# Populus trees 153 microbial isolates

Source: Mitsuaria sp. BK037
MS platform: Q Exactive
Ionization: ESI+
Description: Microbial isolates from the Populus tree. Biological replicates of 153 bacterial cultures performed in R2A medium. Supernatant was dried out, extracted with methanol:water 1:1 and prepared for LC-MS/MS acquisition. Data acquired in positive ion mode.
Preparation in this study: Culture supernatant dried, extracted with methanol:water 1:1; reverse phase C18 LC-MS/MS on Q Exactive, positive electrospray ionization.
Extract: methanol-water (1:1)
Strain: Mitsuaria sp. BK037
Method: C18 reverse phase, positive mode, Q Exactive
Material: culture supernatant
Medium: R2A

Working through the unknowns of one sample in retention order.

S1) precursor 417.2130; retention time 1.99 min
- major (> 15 %): 229.1008 [C18H13+] 201.1057 173.0923 [C7H13N2O3+] 153.1024 [C8H13N2O+] 217.1342 [C13H17N2O+] 245.1308 189.1235 [C8H17N2O3+]
- minor (≤ 15 %): 342.1850 417.2170 [precursor] 320.1630
C21H29N4O5+; most likely C21H28N4O5 as [M+H]+. No structure assigned. A better scan would help confirm this.
Chance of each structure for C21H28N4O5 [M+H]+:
  O=C(O)CNC(=O)C1CCCN1C(=O)C(Cc1ccccc1)NC(=O)C1CCCN1 (38%)
  not listed (62%)

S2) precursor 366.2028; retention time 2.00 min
- major (> 15 %): 157.1338 [C8H17N2O+] 185.1286 [C9H17N2O2+] 182.0814 [C9H12NO3+] 253.1185 [C12H17N2O4+] 136.0758 [C8H10NO+] 165.0548 [C9H9O3+]
- minor (≤ 15 %): 129.1023 158.1370 207.1131 254.1223
C18H28N3O5+; most likely C18H27N3O5 as [M+H]+. No structure assigned.
Chance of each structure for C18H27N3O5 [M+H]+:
  Ile-Ala-Tyr, CCC(C)C(N)C(=O)NC(C)C(=O)NC(Cc1ccc(O)cc1)C(=O)O (7%)
  Leu-Ala-Tyr, CC(C)CC(N)C(=O)NC(C)C(=O)NC(Cc1ccc(O)cc1)C(=O)O (6%)
  not listed (87%)

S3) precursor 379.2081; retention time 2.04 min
- major (> 15 %): 259.1655 [C12H23N2O4+] 114.0915 [C6H12NO+] 217.1549 [C10H21N2O3+] 295.1654 [C15H23N2O4+ (loss of CH8O4)] 213.1599 [C11H21N2O2+]
- minor (≤ 15 %): 129.1023 260.1691 136.0758 [C8H10NO+] 241.1548 [C12H21N2O3+] 160.0970 [C7H14NO3+]
C16H31N2O8+; most likely C16H30N2O8 as [M+H]+. No structure assigned.

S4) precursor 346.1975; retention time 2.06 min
- major (> 15 %): 187.1078 [C8H15N2O3+] 215.1029 [C9H15N2O4+] 247.1290 [C10H19N2O5+ (loss of C5H9NO)] 169.0973 [C8H13N2O2+] 201.1235 [C9H17N2O3+] 132.1020 [C6H14NO2+] 229.1185 [C10H17N2O4+]
- minor (≤ 15 %): 201.1380 [C13H17N2+] 143.1180 [C7H15N2O+] 129.1023
Tentatively Ile-Asp-Val, CCC(C)C(N)C(=O)NC(CC(=O)O)C(=O)NC(C(=O)O)C(C)C or a related isomer (C15H27N3O6, [M+H]+).

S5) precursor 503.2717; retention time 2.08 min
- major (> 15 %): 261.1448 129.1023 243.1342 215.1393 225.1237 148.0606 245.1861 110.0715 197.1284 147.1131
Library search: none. Candidate ion formulas, none certain: C22H39N4O9+ (100% of fragment height). By mass alone: 148.0606 C5H10NO4+, 147.1131 C6H15N2O2+, 110.0715 C5H8N3+. Possible markers: 110.0715 (histidine immonium).

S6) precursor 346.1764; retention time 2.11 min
- major (> 15 %): 187.1078 [C8H15N2O3+] 201.1386 [C13H17N2+] 120.0809 249.1235 [C13H17N2O3+ (loss of C5H7NO)] 215.1029 [C9H15N2O4+] 129.1023 132.0809 [C9H10N+] 257.1286 [C15H17N2O2+ (loss of C3H7NO2)] 229.1336 [C14H17N2O+] 201.1239 [C9H17N2O3+]
Ion formula probably C18H24N3O4+. Another ion of the same compound would help confirm this.

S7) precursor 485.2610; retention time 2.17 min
- major (> 15 %): 243.1340 [C11H19N2O4+] 197.1285 [C10H17N2O2+] 132.1019 [C6H14NO2+]
- minor (≤ 15 %): 225.1235 [C11H17N2O3+] 244.1376 284.1605 [C13H22N3O4+] 198.1319 141.0658 129.0659
Ion formula probably C22H37N4O8+.

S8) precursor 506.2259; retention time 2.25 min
- major (> 15 %): 506.2246 [precursor] 392.1934 [C18H26N5O5+] 375.1666 [C18H23N4O5+] 128.0819 [C5H10N3O+]
- minor (≤ 15 %): 129.1022 488.2140 [C23H30N5O7+ (loss of H2O)] 460.2194 [C22H30N5O6+ (loss of CH2O2)] 245.1134 [C10H17N2O5+] 146.0924 [C5H12N3O2+] 120.0809
Ion formula probably C23H32N5O8+. A better scan would help confirm this.

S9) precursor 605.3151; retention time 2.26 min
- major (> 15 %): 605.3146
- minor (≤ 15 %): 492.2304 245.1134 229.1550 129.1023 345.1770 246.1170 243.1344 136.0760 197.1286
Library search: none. No formula scored well. By mass alone: 136.0760 C8H10NO+. Possible markers: 136.0760 (tyrosine immonium).

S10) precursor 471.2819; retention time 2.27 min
- major (> 15 %): 357.2499 [C17H33N4O4+] 212.0919 [C10H14NO4+] 427.3031 471.2819 [precursor] 254.1501 [C12H20N3O3+] 147.1129 [C6H15N2O2+] 211.1443 [C11H19N2O2+] 155.0816 [C7H11N2O2+] 175.1191 [C6H15N4O2+] 183.1494 [C10H19N2O+]
C22H39N4O7+; most likely C22H38N4O7 as [M+H]+. No structure assigned.

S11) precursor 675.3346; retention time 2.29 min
- major (> 15 %): 245.1135 [C10H17N2O5+] 234.1240 [C12H16N3O2+] 263.1393 [C14H19N2O3+] 359.1720 [C18H23N4O4+] 233.1288 [C13H17N2O2+]
- minor (≤ 15 %): 129.1024 251.1506 [C12H19N4O2+] 261.1236 [C14H17N2O3+] 329.1617 [C17H21N4O3+] 301.1666 [C16H21N4O2+]
Ion formula probably C32H47N6O10+.

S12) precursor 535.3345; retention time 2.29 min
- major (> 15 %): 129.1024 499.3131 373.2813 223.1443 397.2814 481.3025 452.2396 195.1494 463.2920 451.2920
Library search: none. No formula scored well. Precursor loses 2 H2O to 499.3131, 3 H2O to 481.3025, C6H10O5 to 373.2813.

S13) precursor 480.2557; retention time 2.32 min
- major (> 15 %): 251.1504 201.1234 [C9H17N2O3+] 223.1555 187.1078 [C8H15N2O3+] 159.1129 [C7H15N2O2+] 229.1185 [C10H17N2O4+] 156.0769 [C6H10N3O2+] 110.0713 [C5H8N3+] 252.1541 229.1548 [C11H21N2O3+]
C20H38N3O10+; most likely C20H37N3O10 as [M+H]+. No structure assigned.

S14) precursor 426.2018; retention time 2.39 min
- major (> 15 %): 283.1443 [C17H19N2O2+] 116.0707 [C5H10NO2+] 136.0758 [C8H10NO+] 120.0809
- minor (≤ 15 %): 284.1478 311.1391 [C18H19N2O3+] 279.1342 [C14H19N2O4+] 137.0790 129.1022 121.0842
Likely Phe-Tyr-Pro, NC(Cc1ccccc1)C(=O)NC(Cc1ccc(O)cc1)C(=O)N1CCCC1C(=O)O or a close isomer (C23H27N3O5, [M+H]+). Class: Carboxylic acids and derivatives.
Chance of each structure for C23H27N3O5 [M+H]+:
  Phe-Tyr-Pro, NC(Cc1ccccc1)C(=O)NC(Cc1ccc(O)cc1)C(=O)N1CCCC1C(=O)O (75%)
  not listed (25%)

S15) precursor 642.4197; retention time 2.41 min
- major (> 15 %): 428.2871 [C20H38N5O5+] 215.1393 [C10H19N2O3+] 369.2500 642.4202 [precursor] 297.1924 [C14H25N4O3+] 328.2234 [C16H30N3O4+] 216.1344 [C9H18N3O3+] 315.2029 [C14H27N4O4+] 400.2920 [C19H38N5O4+] 341.2549 [C17H33N4O3+]
Ion formula probably C30H56N7O8+.

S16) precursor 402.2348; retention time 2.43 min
- major (> 15 %): 402.2352 [precursor] 289.1508 [C11H21N4O5+] 288.2032 [C12H26N5O3+] 175.1191 [C6H15N4O2+]
- minor (≤ 15 %): 271.1403 [C11H19N4O4+] 271.1766 [C12H23N4O3+] 236.1033 254.1138 [C11H16N3O4+] 116.0707 [C5H10NO2+] 290.1546
Ion formula probably C17H32N5O6+.

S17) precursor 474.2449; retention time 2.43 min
- major (> 15 %): 239.1392 [C12H19N2O3+] 197.1286 [C10H17N2O2+] 211.1442 [C11H19N2O2+] 323.1604 [C16H23N2O5+] 295.1655 [C15H23N2O4+] 112.0758 [C6H10NO+] 438.2238 [C21H32N3O7+ (loss of 2 H2O)] 116.0707 [C5H10NO2+] 232.1181 [C10H18NO5+] 129.1023
C21H36N3O9+; most likely C21H35N3O9 as [M+H]+. No structure assigned.

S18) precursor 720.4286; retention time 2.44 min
- major (> 15 %): 442.3026 369.2499 279.1341 [C14H19N2O4+] 230.1501 [C10H20N3O3+] 329.2185 [C15H29N4O4+] 341.2550 [C17H33N4O3+] 311.2079 414.3077 [C20H40N5O4+]
- minor (≤ 15 %): 392.2181 720.4302 [precursor]
Tentatively CCC(C)C(NC(=O)C(NC(=O)C(CCCCN)NC(=O)C(N)C(C)O)C(C)C)C(=O)N1CCCC1C(=O)NC(Cc1ccc(O)cc1)C(=O)O or a related isomer (C35H57N7O9, [M+H]+).

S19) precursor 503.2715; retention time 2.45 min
- major (> 15 %): 243.1341 [C11H19N2O4+] 215.1392 [C10H19N2O3+] 197.1285 [C10H17N2O2+]
- minor (≤ 15 %): 132.1020 [C6H14NO2+] 420.2496 468.2709 372.1767 [C16H26N3O7+] 244.1378 261.1449 [C11H21N2O5+] 384.1567
Tentatively CC(C)CC(N)C(=O)NC(CCC(=O)O)C(=O)NC(CCC(=O)O)C(=O)NC(CC(C)C)C(=O)O or a related isomer (C22H38N4O9, [M+H]+). Class: Polypeptides.
Chance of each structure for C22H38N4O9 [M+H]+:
  CC(C)CC(N)C(=O)NC(CCC(=O)O)C(=O)NC(CCC(=O)O)C(=O)NC(CC(C)C)C(=O)O (16%)
  not listed (84%)

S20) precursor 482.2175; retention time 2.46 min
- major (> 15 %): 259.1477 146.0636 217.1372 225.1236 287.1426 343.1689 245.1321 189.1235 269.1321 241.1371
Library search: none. No formula scored well.

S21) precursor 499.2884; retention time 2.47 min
- major (> 15 %): 385.2561 [C17H33N6O4+] 499.2879 [precursor] 175.1191 [C6H15N4O2+]
- minor (≤ 15 %): 325.1759 [C16H25N2O5+] 386.2594 129.1023 380.2160 212.0920 [C10H14NO4+] 110.0714 [C5H8N3+] 368.2297 [C17H30N5O4+]
Ion formula probably C22H39N6O7+.

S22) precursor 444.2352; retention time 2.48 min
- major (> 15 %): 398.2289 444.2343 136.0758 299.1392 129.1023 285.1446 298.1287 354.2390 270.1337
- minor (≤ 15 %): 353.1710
Probably not a sample metabolite as such: calcium adduct ion, CaC17H39N3O6Na+.

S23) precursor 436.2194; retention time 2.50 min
- major (> 15 %): 322.1876 [C15H24N5O3+] 436.2194 [precursor] 175.1191 [C6H15N4O2+]
- minor (≤ 15 %): 323.1910 120.0808 305.1612 [C15H21N4O3+] 158.0925 [C6H12N3O2+] 129.1023 262.1076 [C14H16NO4+] 190.0975 [C10H12N3O+]
Ion formula probably C20H30N5O6+.

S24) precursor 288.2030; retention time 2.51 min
- major (> 15 %): 288.2033 [precursor] 175.1191 [C6H15N4O2+] 120.0809
- minor (≤ 15 %): 129.1023 271.1765 [C12H23N4O3+ (loss of NH3)] 156.1134 [C7H14N3O+] 192.1017 [C9H12N4O+•] 132.1019 [C6H14NO2+] 136.0757 [C8H10NO+] 243.1499
Ion formula probably C12H26N5O3+. Class: Carboxylic acids and derivatives.
Chance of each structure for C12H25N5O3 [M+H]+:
  LR dipeptide, CC(C)CC(N)C(=O)NC(CCCN=C(N)N)C(=O)O (13%)
  Arginylleucine, CC(C)CC(NC(=O)C(N)CCCNC(=N)N)C(=O)O (4%)
  isoleucylarginine, CCC(C)C(N)C(=O)NC(CCCN=C(N)N)C(=O)O (3%)
  not listed (80%)

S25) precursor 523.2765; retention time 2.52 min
- major (> 15 %): 478.2856 281.1498 [C14H21N2O4+] 136.0758 [C8H10NO+] 243.1341 [C11H19N2O4+] 215.1392 [C10H19N2O3+] 479.2884 120.0809 365.2016 279.1706 [C15H23N2O3+] 183.1242 [C8H15N4O+]
C25H39N4O8+; most likely C25H38N4O8 as [M+H]+. No structure assigned.

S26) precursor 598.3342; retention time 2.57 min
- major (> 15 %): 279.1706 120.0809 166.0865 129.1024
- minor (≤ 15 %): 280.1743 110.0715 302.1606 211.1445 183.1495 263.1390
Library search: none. No formula scored well. By mass alone: 110.0715 C5H8N3+.

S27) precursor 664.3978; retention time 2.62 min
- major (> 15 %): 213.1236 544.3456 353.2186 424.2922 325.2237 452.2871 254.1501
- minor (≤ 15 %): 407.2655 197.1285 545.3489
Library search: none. No formula scored well.

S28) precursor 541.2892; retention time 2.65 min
- major (> 15 %): 541.2870 [precursor] 364.1869 [C18H26N3O5+] 285.1447 [C13H21N2O5+] 495.2815 [C24H39N4O7+ (loss of CH2O2)] 382.1975 [C18H28N3O6+] 299.1391 477.2711 [C24H37N4O6+ (loss of CH2O2 + H2O)] 267.1341 [C13H19N2O4+] 295.1291 [C14H19N2O5+] 327.1343
C25H41N4O9+; most likely C25H40N4O9 as [M+H]+. No structure assigned.

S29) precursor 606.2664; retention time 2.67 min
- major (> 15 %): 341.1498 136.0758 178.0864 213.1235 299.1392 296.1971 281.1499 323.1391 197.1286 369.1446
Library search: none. Candidate ion formulas, none certain: C29H40N3O11+ (92% of fragment height). By mass alone: 136.0758 C8H10NO+. Possible markers: 136.0758 (tyrosine immonium).

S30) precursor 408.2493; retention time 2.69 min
- major (> 15 %): 199.1805 [C11H23N2O+] 227.1755 [C12H23N2O2+]
- minor (≤ 15 %): 182.0813 [C9H12NO3+] 295.1653 [C15H23N2O4+] 200.1839 136.0757 [C8H10NO+] 165.0547
Tentatively Ile-Leu-Tyr, CCC(C)C(N)C(=O)NC(CC(C)C)C(=O)NC(Cc1ccc(O)cc1)C(=O)O or a related isomer (C21H33N3O5, [M+H]+).

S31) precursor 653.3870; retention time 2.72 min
- major (> 15 %): 245.1133 [C10H17N2O5+] 169.1336 [C9H17N2O+] 310.2125 [C16H28N3O3+] 197.1284 [C10H17N2O2+]
- minor (≤ 15 %): 213.1598 [C11H21N2O2+] 229.1548 [C11H21N2O3+] 246.1170 185.1649 [C10H21N2O+] 441.2348 [C20H33N4O7+] 343.1653 [C19H23N2O4+]
Tentatively CC(C)CC(NC(=O)C(N)C(C)C)C(=O)N1CCCC1C(=O)NC(C(=O)N1CCCC1C(=O)NC(CCC(=O)O)C(=O)O)C(C)C or a related isomer (C31H52N6O9, [M+H]+).
Chance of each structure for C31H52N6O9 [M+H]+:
  CC(C)CC(NC(=O)C(N)C(C)C)C(=O)N1CCCC1C(=O)NC(C(=O)N1CCCC1C(=O)NC(CCC(=O)O)C(=O)O)C(C)C (57%)
  not listed (43%)

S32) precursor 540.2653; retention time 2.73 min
- major (> 15 %): 409.1720 [C18H25N4O7+] 382.2451 251.1504 [C12H19N4O2+] 427.1825 [C18H27N4O8+] 269.1609 [C12H21N4O3+] 540.2665 [precursor] 392.1452 [C18H22N3O7+]
- minor (≤ 15 %): 324.0827 [C13H14N3O7+] 381.1771 [C17H25N4O6+] 268.0929 [C11H14N3O5+]
Ion formula probably C24H38N5O9+.

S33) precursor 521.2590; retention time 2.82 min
- major (> 15 %): 477.2822 358.1974 [C16H28N3O6+] 227.1028 [C10H15N2O4+] 233.1286 [C13H17N2O2+] 261.1235 [C14H17N2O3+] 364.1981 [C16H30NO8+] 243.1340 [C11H19N2O4+] 136.0757 [C8H10NO+] 183.1241 [C8H15N4O+] 390.1669 [C19H24N3O6+]
C25H37N4O8+; most likely C25H36N4O8 as [M+H]+. No structure assigned.

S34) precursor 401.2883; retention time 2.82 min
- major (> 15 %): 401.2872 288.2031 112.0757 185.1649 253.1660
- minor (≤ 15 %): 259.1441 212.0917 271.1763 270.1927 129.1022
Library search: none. No formula scored well. By mass alone: 112.0757 C6H10NO+.
